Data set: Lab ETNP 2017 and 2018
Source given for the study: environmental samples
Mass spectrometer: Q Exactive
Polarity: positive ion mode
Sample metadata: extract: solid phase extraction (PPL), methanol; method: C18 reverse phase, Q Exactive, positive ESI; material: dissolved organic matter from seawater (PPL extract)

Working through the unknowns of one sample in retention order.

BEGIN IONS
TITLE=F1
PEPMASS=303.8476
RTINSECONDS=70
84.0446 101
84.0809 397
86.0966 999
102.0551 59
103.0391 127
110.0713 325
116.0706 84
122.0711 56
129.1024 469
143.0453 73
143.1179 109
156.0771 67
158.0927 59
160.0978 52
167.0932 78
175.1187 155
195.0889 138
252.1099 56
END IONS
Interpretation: Fragments with one fitting formula: 103.0391 C4H7O3+, 102.0551 C4H8NO2+, 86.0966 C5H12N+, 84.0809 C5H10N+, 84.0446 C4H6NO+. Often a marker: 86.0966 (leucine or isoleucine immonium), 84.0809 (lysine or pipecolate immonium); isomers are possible. Formula: undetermined. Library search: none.

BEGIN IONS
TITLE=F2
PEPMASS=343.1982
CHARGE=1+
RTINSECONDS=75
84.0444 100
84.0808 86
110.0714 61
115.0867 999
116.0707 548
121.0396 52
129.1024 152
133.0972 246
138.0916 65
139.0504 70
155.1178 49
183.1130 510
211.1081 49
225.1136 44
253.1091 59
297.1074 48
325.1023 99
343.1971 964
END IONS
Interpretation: C15H27N4O5+; most likely C15H26N4O5 as [M+H]+. No structure assigned.
Fragment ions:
m/z 84.0444 C4H6NO+
m/z 84.0808 C5H10N+
m/z 110.0714 C5H8N3+
m/z 115.0867 C5H11N2O+
m/z 116.0707 C5H10NO2+
m/z 121.0396 C6H5N2O+
m/z 129.1024 C6H13N2O+
m/z 133.0972 C5H13N2O2+
m/z 138.0916 C8H12NO+
m/z 139.0504 C6H7N2O2+
m/z 155.1178 C8H15N2O+
m/z 183.1130 C9H15N2O2+
m/z 211.1081 C10H15N2O3+
m/z 225.1136 C13H13N4+
m/z 343.1971 precursor

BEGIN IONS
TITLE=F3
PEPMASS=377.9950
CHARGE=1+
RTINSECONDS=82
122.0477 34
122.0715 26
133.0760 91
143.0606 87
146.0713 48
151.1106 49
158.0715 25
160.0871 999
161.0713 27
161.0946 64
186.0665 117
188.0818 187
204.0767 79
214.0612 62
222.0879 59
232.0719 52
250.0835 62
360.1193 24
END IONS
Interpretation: Fragments with one fitting formula: 160.0871 C9H10N3+, 143.0606 C9H7N2+, 133.0760 C8H9N2+. Formula: undetermined. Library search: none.

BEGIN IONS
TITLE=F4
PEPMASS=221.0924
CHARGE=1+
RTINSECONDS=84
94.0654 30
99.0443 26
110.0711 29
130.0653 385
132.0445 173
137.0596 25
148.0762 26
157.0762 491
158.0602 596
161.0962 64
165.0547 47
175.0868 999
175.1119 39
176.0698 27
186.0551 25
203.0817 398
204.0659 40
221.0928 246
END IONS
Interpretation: [M+H]+ of C11H12N2O3; best candidate, uncertain: Oxindolylalanine, NC(CC1C(=O)Nc2ccccc21)C(=O)O.
Candidates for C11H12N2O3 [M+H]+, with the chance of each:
Oxindolylalanine, NC(CC1C(=O)Nc2ccccc21)C(=O)O (62%)
O=C(O)C1CC2c3ccccc3NOC2N1 (4%)
2-(3-amino-2-oxo-3,4-dihydro-1H-quinolin-4-yl)acetic acid, NC1C(=O)Nc2ccccc2C1CC(=O)O (4%)
O=C(O)C1CC2(O)c3ccccc3NC2N1 (3%)
none of these (27%)
Fragment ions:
m/z 130.0653 C9H8N+ (loss of C2H5NO3)
m/z 132.0445 C8H6NO+ (loss of C3H7NO2)
m/z 157.0762 C10H9N2+ (loss of CH2O2 + H2O)
m/z 158.0602 C10H8NO+ (loss of CH5NO2)
m/z 165.0547 C9H9O3+ (loss of C2H4N2)
m/z 175.0868 C10H11N2O+ (loss of CH2O2)
m/z 203.0817 C11H11N2O2+ (loss of H2O)
m/z 204.0659 C11H10NO3+ (loss of NH3)
m/z 221.0928 precursor

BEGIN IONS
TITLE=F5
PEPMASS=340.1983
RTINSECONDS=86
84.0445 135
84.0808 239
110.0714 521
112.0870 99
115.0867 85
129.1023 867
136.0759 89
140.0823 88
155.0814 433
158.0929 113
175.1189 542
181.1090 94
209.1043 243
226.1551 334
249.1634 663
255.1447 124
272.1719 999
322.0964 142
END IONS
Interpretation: Ion formula probably C15H26N5O4+.
Fragment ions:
m/z 84.0445 C4H6NO+
m/z 84.0808 C5H10N+
m/z 110.0714 C5H8N3+
m/z 112.0870 C5H10N3+
m/z 115.0867 C5H11N2O+
m/z 129.1023 C6H13N2O+
m/z 136.0759 C8H10NO+
m/z 140.0823 C6H10N3O+
m/z 155.0814 C7H11N2O2+
m/z 158.0929 C6H12N3O2+
m/z 175.1189 C6H15N4O2+
m/z 181.1090 C8H13N4O+
m/z 209.1043 C9H13N4O2+
m/z 226.1551 C11H20N3O2+
m/z 255.1447 C11H19N4O3+ (loss of C4H7NO)
m/z 272.1719 C11H22N5O3+ (loss of C4H4O)

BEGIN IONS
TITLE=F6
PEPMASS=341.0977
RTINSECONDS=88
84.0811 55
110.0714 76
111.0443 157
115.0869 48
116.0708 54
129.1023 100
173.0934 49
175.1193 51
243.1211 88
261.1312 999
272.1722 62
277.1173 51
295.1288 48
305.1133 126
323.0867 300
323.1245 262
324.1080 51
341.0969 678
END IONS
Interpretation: Losses from the precursor: H2O to 323.0867, HPO3 to 261.1312. Fragments with one fitting formula: 129.1023 C6H13N2O+, 116.0708 C5H10NO2+, 111.0443 C6H7O2+, 110.0714 C5H8N3+, 84.0811 C5H10N+. Formula: undetermined. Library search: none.

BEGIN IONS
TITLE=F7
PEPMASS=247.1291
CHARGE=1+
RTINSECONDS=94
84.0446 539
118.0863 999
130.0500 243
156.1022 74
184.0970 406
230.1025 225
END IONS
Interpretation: [M+H]+ of C10H18N2O5, probably gamma-glutamylvaline, CC(C)C(NC(=O)CCC(N)C(=O)O)C(=O)O. Class: Carboxylic acids and derivatives.
Candidates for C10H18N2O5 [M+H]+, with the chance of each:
gamma-glutamylvaline, CC(C)C(NC(=O)CCC(N)C(=O)O)C(=O)O (72%)
2-amino-5-[[(1S)-1-carboxybutyl]amino]-5-oxopentanoic acid, CCCC(NC(=O)CCC(N)C(=O)O)C(=O)O (8%)
none of these (20%)
Fragment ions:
m/z 84.0446 C4H6NO+
m/z 118.0863 C5H12NO2+
m/z 130.0500 C5H8NO3+
m/z 156.1022 C8H14NO2+ (loss of C2H5NO3)
m/z 184.0970 C9H14NO3+ (loss of CH5NO2)
m/z 230.1025 C10H16NO5+ (loss of NH3)

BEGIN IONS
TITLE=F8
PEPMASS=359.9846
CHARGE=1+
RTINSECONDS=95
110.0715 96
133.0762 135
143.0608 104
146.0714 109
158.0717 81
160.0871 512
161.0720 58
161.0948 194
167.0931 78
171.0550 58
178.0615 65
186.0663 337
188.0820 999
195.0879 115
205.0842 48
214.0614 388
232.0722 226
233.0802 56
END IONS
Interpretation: Fragments with one fitting formula: 158.0717 C9H8N3+, 146.0714 C8H8N3+, 143.0608 C9H7N2+, 133.0762 C8H9N2+, 110.0715 C5H8N3+. Formula: undetermined. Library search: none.
